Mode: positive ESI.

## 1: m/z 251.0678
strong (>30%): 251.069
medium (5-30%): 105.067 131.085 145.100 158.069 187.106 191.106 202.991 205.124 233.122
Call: Ion formula probably C14H12NaO3+. Possibly formed in the source. It comes off at 3.5 min.

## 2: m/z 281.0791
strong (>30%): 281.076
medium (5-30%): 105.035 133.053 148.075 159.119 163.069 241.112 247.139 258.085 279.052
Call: Not annotated. It comes off at 3.5 min.

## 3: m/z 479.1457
strong (>30%): 251.068 [C14H12NaO3+]
medium (5-30%): 147.043 [C9H7O2+] 252.075 269.079 [C14H14NaO4+] 289.052 318.096
weak (<5%): 288.046 311.092 [C18H15O5+] 317.062 319.100
Call: Composition C28H24NaO6+; not identified further. A better scan would help confirm this. Confidence 0.91. It comes off at 3.4 min.

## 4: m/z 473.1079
strong (>30%): 177.055 [C10H9O3+] 229.086 [C14H13O3+]
medium (5-30%): 105.034 [C7H5O+] 145.029 [C9H5O2+] 178.059 230.090 243.102 [C15H15O3+] 245.119 473.109 [C23H21O11+ (precursor)]
weak (<5%): 117.033 [C8H5O+]
Call: Ion formula probably C23H21O11+. Confidence 0.58. It comes off at 3.2 min.

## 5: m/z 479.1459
strong (>30%): 251.068 [C14H12NaO3+]
medium (5-30%): 119.084 147.041 [C7H8NaO2+] 177.054 [C10H9O3+] 181.048 [C7H10NaO4+] 252.073 269.083 270.080 435.204 477.169
Call: Ion formula probably C28H24NaO6+. A better scan would help confirm this. Confidence 0.70. It comes off at 3.3 min.

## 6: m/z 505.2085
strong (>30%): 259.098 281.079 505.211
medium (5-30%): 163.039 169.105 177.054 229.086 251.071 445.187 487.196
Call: Ion formula probably C26H33O10+. A better scan would help confirm this. It comes off at 3.6 min.

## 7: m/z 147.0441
strong (>30%): 119.049 [C8H7O+ (CO lost)] 147.044 [C9H7O2+ (precursor)]
medium (5-30%): 89.039 [C7H5+ (C2H2O2 lost)] 90.045 91.054 [C7H7+ (C2O2 lost)] 106.008 119.087 123.962 131.081
weak (<5%): 123.997
Call: Composition C9H7O2+; not identified further. A better scan would help confirm this. Confidence 0.98. It comes off at 3.2 min.

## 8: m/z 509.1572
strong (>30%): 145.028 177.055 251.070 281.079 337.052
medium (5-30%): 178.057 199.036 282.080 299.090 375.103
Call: C24H27O12+; most likely C24H26O12 as [M+H]+. No structure assigned. The selected precursor is its M+2 isotope peak. Confidence 0.73. It comes off at 3.4 min.

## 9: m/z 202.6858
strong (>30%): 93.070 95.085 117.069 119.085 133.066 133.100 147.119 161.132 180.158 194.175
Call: No annotation. It comes off at 3.4 min.

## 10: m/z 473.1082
strong (>30%): 177.055 [C10H9O3+] 229.087
medium (5-30%): 105.033 [C7H5O+] 117.033 [C8H5O+] 145.029 [C9H5O2+] 178.060 230.091 243.101 [C15H15O3+] 245.115 473.113 [C23H21O11+ (precursor)]
Call: Ion formula probably C23H21O11+. Another ion of the same compound would help confirm this. Confidence 0.58. It comes off at 3.3 min.

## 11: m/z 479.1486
strong (>30%): 251.070 [C16H11O3+]
medium (5-30%): 105.033 [C7H5O+] 219.108 252.074 257.070 269.080 289.056 318.099 477.140
weak (<5%): 229.084 [C12H14NaO3+]
Call: Composition C28H24NaO6+; not identified further. A better scan would help confirm this. Confidence 0.96. It comes off at 3.6 min.

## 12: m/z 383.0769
strong (>30%): 105.034 [C7H5O+] 313.146
medium (5-30%): 106.035 215.074 243.098 258.080 293.265 314.145 381.183 381.212
Call: Ion formula probably C20H15O8+. A better scan would help confirm this. Confidence 0.68. It comes off at 3.4 min.
Possible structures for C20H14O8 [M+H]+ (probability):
(3,8-diacetyloxy-2-oxochromen-4-yl) benzoate, CC(=O)Oc1c(OC(=O)c2ccccc2)c2cccc(OC(C)=O)c2oc1=O: 12%
(4,8-diacetyloxy-2-oxochromen-3-yl) benzoate, CC(=O)Oc1c(OC(=O)c2ccccc2)c(=O)oc2c(OC(C)=O)cccc12: 11%
(4,5-diacetyloxy-2-oxochromen-3-yl) benzoate, CC(=O)Oc1cccc2oc(=O)c(OC(=O)c3ccccc3)c(OC(C)=O)c12: 8%
(3,7-diacetyloxy-2-oxochromen-4-yl) benzoate, CC(=O)Oc1ccc2c(OC(=O)c3ccccc3)c(OC(C)=O)c(=O)oc2c1: 6%
(3,5-diacetyloxy-2-oxochromen-4-yl) benzoate, CC(=O)Oc1c(OC(=O)c2ccccc2)c2c(OC(C)=O)cccc2oc1=O: 6%
none of these: 57%

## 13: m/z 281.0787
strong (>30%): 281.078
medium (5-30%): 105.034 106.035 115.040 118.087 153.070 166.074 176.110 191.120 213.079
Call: Ion formula probably C15H14NaO4+. It comes off at 3.4 min.

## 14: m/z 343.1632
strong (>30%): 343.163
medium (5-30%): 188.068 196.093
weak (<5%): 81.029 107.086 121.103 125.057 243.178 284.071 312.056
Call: Ion formula probably C17H24N2NaO4+. A better scan would help confirm this. It comes off at 3.4 min.

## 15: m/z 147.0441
strong (>30%): 147.044 [C9H7O2+ (precursor)]
medium (5-30%): 89.037 91.055 [C7H7+ (C2O2 lost)] 119.050 [C8H7O+ (CO lost)]
weak (<5%): 85.029 93.069 103.016 104.035 106.041 [C7H6O+•] 123.967
Call: Composition C9H7O2+; not identified further. A better scan would help confirm this. Confidence 0.97. It comes off at 3.3 min.

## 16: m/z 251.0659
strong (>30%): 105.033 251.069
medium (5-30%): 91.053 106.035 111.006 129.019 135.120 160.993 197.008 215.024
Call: Unassigned. It comes off at 3.4 min.

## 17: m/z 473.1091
strong (>30%): 177.055 [C10H9O3+] 229.086 [C14H13O3+]
medium (5-30%): 105.034 [C7H5O+] 117.032 145.028 [C9H5O2+] 178.059 189.055 [C11H9O3+] 243.101 [C15H15O3+] 245.120 473.108 [C23H21O11+ (precursor)]
Call: Ion formula probably C23H21O11+. Confidence 0.58. It comes off at 3.6 min.

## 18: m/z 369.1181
strong (>30%): 207.064 [C11H11O4+]
medium (5-30%): 137.026 149.020 152.982 175.042 176.044 177.052 192.043 208.073 323.079
Call: C17H21O9+; most likely C17H20O9 as [M+H]+. No structure assigned. A better scan would help confirm this. Confidence 0.89. It comes off at 3.3 min.

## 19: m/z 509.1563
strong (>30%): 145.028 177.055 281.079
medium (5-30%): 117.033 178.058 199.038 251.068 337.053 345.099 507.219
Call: Ion formula probably C24H27O12+. The selected precursor is its M+2 isotope peak. Confidence 0.61. It comes off at 3.5 min.

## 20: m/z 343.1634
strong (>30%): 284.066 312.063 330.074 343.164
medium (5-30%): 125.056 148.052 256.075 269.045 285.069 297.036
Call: Ion formula probably C17H24N2NaO4+. A better scan would help confirm this. Much of the strong signal is not assigned to this ion. It comes off at 3.4 min.

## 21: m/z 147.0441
strong (>30%): 119.048 [C8H7O+ (CO lost)] 147.045 [C9H7O2+ (precursor)]
medium (5-30%): 91.054 [C7H7+ (C2O2 lost)] 119.090 124.015
weak (<5%): 92.058 97.992 100.047 117.032 134.040
Call: Composition C9H7O2+; not identified further. A better scan would help confirm this. Confidence 0.97. It comes off at 3.2 min.

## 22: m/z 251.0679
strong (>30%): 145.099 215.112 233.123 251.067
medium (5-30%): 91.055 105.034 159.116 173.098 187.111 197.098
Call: Ion formula probably C14H12NaO3+. Much of the strong signal is not assigned to this ion. It comes off at 3.5 min.

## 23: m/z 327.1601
strong (>30%): 327.161 [C20H23O4+ (precursor)]
medium (5-30%): 211.076 [C14H11O2+] 239.071 [C15H11O3+ (C5H12O lost)] 241.051 253.088 255.065 [C15H11O4+ (C5H12 lost)] 259.096 [C15H15O4+ (C5H8 lost)] 271.095 285.112 [C17H17O4+ (C3H6 lost)] 297.112 [C18H17O4+ (C2H6 lost)]
Call: C20H23O4+; most likely C20H22O4 as [M+H]+. No structure assigned. Confidence 0.97. It comes off at 3.6 min.
Possible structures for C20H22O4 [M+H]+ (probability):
Dentatin, C=CC(C)(C)c1c2c(c(OC)c3ccc(=O)oc13)C=CC(C)(C)O2: 29%
C=CC(C)(C)c1c(OC)c2c(c3ccc(=O)oc13)OC(C)(C)C=C2: 17%
none of these: 54%

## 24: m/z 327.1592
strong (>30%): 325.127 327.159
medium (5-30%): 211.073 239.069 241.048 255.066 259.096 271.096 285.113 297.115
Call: Composition C20H23O4+; not identified further. A better scan would help confirm this. It comes off at 3.5 min.

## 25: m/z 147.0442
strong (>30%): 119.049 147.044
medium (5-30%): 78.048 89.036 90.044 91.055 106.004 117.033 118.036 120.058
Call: Composition C9H7O2+; not identified further. It comes off at 3.2 min.

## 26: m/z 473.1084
strong (>30%): 177.055 [C10H9O3+] 229.086 [C14H13O3+]
medium (5-30%): 105.034 [C7H5O+] 117.034 [C8H5O+] 145.029 [C9H5O2+] 178.057 230.092 243.102 [C15H15O3+] 245.117 [C15H17O3+] 473.110 [C23H21O11+ (precursor)]
Call: Ion formula probably C23H21O11+. Confidence 0.58. It comes off at 3.5 min.

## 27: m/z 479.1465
strong (>30%): 251.068 [C14H12NaO3+]
medium (5-30%): 147.043 [C9H7O2+] 252.070 269.081 [C16H13O4+] 289.057 337.052
weak (<5%): 148.047 253.080 317.071 318.104
Call: Composition C28H24NaO6+; not identified further. A better scan would help confirm this. Confidence 0.97. It comes off at 3.4 min.

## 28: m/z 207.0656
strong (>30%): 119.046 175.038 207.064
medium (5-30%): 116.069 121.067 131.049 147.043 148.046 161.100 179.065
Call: C11H11O4+; most likely C11H10O4 as [M+H]+. No structure assigned. It comes off at 3.3 min.

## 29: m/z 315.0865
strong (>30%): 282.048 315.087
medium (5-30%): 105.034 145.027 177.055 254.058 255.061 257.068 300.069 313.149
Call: C17H15O6+; most likely C17H14O6 as [M+H]+. No structure assigned. It comes off at 3.3 min.

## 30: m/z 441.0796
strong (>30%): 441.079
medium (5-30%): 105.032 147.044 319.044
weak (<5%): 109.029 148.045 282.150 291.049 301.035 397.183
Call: Ion formula probably C20H18NaO10+. It comes off at 3.2 min.

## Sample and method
Sample origin: Citrus sinensis
Instrument: maXis 4G
Preparation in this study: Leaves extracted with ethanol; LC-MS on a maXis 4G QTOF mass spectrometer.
Run details: extract: ethanol; material: leaf; method: maXis 4G LC-MS
Title: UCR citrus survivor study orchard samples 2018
